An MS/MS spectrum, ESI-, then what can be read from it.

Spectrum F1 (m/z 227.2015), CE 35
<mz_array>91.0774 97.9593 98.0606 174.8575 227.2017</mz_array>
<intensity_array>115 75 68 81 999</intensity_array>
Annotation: Best ion formula, uncertain: C14H27O2-. The spectrum may be mixed. It comes off at 21.1 min.

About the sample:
Source: Mus musculus
Mass spectrometer: Thermo Q Exactive Orbitrap
Sample: material: primary NK cells from spleen; treatment: IL-2 and IL-15 stimulation
Title: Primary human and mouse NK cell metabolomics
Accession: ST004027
